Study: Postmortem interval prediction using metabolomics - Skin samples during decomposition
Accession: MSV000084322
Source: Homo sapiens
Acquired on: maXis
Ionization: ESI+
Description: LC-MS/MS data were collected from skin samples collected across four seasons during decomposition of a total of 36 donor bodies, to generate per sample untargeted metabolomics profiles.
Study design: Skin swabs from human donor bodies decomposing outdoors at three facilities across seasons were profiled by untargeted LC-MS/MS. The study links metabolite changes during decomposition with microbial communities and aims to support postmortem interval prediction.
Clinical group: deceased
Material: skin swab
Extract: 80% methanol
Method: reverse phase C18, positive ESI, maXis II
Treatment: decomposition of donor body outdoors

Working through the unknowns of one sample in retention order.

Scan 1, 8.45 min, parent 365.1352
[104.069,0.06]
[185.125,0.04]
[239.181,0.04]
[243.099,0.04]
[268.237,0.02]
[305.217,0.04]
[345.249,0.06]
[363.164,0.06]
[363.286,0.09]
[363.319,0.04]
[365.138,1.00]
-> Ion formula probably C20H22NaO5+. This ion alone may not settle the call.

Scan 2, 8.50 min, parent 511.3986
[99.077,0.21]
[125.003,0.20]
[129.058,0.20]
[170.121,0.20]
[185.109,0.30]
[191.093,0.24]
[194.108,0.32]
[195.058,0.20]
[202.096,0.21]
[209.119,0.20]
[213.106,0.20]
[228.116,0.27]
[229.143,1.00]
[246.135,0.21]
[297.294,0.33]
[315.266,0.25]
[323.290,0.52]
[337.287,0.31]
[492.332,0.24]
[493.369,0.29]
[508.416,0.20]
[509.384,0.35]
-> The ion is C30H55O6+. This scan alone may not settle the call. Much of the strong signal is not assigned to this ion.

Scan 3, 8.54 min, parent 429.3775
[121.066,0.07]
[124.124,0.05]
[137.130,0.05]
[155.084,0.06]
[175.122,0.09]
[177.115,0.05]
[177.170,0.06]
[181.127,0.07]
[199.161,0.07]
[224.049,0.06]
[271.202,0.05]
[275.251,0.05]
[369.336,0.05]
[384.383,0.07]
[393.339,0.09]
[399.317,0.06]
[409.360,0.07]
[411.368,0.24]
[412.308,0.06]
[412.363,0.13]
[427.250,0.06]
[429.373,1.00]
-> Losses from the precursor: H2O to 411.368.

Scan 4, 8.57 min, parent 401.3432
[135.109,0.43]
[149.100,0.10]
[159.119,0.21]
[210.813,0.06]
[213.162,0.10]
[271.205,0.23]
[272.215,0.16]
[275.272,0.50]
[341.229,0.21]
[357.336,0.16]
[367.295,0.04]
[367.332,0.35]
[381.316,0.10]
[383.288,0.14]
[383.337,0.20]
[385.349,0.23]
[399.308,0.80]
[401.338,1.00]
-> Ion formula probably C27H45O2+. This scan alone may not settle the call.

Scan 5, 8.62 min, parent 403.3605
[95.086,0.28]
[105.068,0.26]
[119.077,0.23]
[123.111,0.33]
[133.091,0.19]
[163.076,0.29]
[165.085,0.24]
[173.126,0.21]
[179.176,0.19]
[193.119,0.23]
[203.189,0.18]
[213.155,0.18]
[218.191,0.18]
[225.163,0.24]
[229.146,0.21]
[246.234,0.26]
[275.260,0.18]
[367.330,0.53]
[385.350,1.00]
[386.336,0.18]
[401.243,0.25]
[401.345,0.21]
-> Ion formula probably C27H47O2+. This scan alone may not settle the call. Much of the strong signal is not assigned to this ion.

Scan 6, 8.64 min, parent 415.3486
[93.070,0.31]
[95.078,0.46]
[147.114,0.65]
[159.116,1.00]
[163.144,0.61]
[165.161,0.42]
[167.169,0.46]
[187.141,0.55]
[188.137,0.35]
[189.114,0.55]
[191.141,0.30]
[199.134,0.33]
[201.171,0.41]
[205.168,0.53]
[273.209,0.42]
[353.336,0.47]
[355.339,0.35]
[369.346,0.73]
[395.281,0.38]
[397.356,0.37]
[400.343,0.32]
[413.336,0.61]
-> Candidate ion formulas, none certain: C23H47N2O4+ (58% of fragment height). Losses from the precursor: CH2O2 to 369.346.

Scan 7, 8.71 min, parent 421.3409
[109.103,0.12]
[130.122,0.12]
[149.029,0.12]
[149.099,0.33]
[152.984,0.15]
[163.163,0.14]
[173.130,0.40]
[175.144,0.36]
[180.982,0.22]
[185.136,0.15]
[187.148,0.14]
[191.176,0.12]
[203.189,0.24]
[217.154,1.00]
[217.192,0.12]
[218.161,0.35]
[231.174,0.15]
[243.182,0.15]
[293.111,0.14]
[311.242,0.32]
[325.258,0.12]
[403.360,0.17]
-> Ion formula probably C30H45O+. This scan alone may not settle the call. Much of the strong signal is not assigned to this ion.

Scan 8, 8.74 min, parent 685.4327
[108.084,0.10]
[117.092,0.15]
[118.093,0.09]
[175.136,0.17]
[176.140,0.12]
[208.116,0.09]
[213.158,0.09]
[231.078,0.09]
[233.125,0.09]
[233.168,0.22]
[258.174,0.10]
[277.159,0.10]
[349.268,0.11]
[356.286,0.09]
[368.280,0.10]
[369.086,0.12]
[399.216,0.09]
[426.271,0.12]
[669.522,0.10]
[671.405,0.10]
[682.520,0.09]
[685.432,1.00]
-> Ion formula probably C42H63NaO4P+. This ion alone may not settle the call.
